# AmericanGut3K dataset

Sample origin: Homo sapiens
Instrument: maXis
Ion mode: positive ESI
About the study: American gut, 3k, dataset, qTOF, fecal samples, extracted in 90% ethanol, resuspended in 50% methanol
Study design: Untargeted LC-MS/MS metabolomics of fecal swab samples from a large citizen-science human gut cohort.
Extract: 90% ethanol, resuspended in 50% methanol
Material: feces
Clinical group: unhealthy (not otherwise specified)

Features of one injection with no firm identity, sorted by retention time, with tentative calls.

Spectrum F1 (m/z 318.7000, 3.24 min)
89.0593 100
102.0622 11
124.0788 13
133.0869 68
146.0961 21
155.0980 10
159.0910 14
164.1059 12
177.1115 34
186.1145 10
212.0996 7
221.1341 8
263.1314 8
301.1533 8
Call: By mass alone: 89.0593 C4H9O2+. Possible markers: 89.0593 (polyethylene glycol unit).

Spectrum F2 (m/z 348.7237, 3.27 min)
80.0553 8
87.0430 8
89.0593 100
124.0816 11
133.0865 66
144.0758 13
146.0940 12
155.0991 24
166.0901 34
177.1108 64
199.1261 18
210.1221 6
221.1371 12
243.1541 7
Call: By mass alone: 133.0865 C6H13O3+, 89.0593 C4H9O2+. Possible markers: 133.0865 (polyethylene glycol unit), 89.0593 (polyethylene glycol unit).

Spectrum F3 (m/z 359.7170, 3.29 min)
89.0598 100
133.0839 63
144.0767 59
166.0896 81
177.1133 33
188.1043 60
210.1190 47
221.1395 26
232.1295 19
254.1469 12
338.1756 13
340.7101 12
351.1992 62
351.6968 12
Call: By mass alone: 144.0767 C5H10N3O2+, 89.0598 C4H9O2+. Possible markers: 89.0598 (polyethylene glycol unit).

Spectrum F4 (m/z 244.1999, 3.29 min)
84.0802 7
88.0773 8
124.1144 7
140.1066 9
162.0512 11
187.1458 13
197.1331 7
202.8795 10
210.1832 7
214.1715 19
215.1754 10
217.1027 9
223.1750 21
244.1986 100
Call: By mass alone: 140.1066 C8H14NO+, 84.0802 C5H10N+. Possible markers: 84.0802 (lysine or pipecolate immonium).

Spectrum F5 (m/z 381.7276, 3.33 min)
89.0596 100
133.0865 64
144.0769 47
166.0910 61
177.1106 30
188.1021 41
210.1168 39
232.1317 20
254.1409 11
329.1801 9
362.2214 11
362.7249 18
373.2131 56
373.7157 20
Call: By mass alone: 144.0769 C5H10N3O2+, 89.0596 C4H9O2+. Possible markers: 89.0596 (polyethylene glycol unit).

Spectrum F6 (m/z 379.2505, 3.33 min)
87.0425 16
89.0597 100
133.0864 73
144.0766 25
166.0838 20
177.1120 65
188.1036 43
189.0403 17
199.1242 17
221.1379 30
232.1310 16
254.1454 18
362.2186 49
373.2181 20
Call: By mass alone: 144.0766 C5H10N3O2+, 133.0864 C6H13O3+, 89.0597 C4H9O2+. Possible markers: 133.0864 (polyethylene glycol unit), 89.0597 (polyethylene glycol unit).

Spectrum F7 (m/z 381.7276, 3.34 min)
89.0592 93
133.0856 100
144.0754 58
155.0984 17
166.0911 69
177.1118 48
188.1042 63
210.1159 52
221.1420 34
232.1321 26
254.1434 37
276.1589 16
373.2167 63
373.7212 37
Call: By mass alone: 133.0856 C6H13O3+, 89.0592 C4H9O2+. Possible markers: 133.0856 (polyethylene glycol unit), 89.0592 (polyethylene glycol unit).

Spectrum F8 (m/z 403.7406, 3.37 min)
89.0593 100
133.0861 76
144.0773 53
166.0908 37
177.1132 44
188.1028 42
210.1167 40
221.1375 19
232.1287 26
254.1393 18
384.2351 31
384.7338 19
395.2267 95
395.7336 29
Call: By mass alone: 133.0861 C6H13O3+, 89.0593 C4H9O2+. Possible markers: 133.0861 (polyethylene glycol unit), 89.0593 (polyethylene glycol unit).

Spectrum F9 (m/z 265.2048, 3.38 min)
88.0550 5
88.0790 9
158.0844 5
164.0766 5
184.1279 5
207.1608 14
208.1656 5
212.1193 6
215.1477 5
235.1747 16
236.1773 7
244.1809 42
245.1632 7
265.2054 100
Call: No annotation.

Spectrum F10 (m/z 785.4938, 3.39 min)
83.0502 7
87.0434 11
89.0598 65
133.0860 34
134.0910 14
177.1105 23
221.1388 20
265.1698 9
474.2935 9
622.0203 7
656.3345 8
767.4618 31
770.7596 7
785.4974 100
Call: [M+NH4]+ of C34H70O18; best candidate, uncertain: HO-PEG17-OH, OCCOCCOCCOCCOCCOCCOCCOCCOCCOCCOCCOCCOCCOCCOCCOCCOCCO. The selected precursor is its M+1 isotope peak.

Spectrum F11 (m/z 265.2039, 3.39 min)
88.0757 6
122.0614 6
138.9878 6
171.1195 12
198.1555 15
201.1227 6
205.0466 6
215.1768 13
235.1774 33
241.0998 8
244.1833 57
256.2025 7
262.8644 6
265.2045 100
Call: By mass alone: 88.0757 C4H10NO+.

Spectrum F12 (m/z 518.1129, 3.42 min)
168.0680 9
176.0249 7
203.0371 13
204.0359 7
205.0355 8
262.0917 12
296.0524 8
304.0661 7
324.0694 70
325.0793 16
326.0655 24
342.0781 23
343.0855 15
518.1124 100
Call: Peaks explained: 326.0655 C17H12NO6+, 324.0694 C18H12ClFN3+, 262.0917 C10H16NO7+. Tentatively 1-hydroxymidazolam beta-glucuronide, O=C(O)C1OC(OCc2ncc3n2-c2ccc(Cl)cc2C(c2ccccc2F)=NC3)C(O)C(O)C1O or a related isomer (C24H21ClFN3O7, [M+H]+). Class: Benzodiazepines.
Possible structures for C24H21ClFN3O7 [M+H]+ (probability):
  1-hydroxymidazolam beta-glucuronide, O=C(O)C1OC(OCc2ncc3n2-c2ccc(Cl)cc2C(c2ccccc2F)=NC3)C(O)C(O)C1O (0.60)
  4-hydroxymidazolam beta-glucuronide, Cc1ncc2n1-c1ccc(Cl)cc1C(c1ccccc1F)=NC2OC1OC(C(=O)O)C(O)C(O)C1O (0.05)
  not listed (0.35)

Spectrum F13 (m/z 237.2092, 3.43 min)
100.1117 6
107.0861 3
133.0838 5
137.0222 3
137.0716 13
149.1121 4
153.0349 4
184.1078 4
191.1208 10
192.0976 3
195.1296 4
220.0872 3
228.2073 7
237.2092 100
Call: Unassigned.

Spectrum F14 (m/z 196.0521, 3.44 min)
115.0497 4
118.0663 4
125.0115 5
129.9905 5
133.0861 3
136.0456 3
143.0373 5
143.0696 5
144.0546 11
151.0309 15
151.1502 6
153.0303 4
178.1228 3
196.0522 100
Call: Precursor loses CH3NO to 151.0309.

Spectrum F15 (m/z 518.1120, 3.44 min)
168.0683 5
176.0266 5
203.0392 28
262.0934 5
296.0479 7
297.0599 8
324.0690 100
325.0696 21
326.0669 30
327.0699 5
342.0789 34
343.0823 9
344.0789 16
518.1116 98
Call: Precursor loses C6H8O6 to 342.0789. Tentatively 1-hydroxymidazolam beta-glucuronide, O=C(O)C1OC(OCc2ncc3n2-c2ccc(Cl)cc2C(c2ccccc2F)=NC3)C(O)C(O)C1O or a related isomer (C24H21ClFN3O7, [M+H]+). Class: Benzodiazepines.
Possible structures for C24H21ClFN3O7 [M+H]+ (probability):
  1-hydroxymidazolam beta-glucuronide, O=C(O)C1OC(OCc2ncc3n2-c2ccc(Cl)cc2C(c2ccccc2F)=NC3)C(O)C(O)C1O (0.65)
  4-hydroxymidazolam beta-glucuronide, Cc1ncc2n1-c1ccc(Cl)cc1C(c1ccccc1F)=NC2OC1OC(C(=O)O)C(O)C(O)C1O (0.05)
  not listed (0.30)
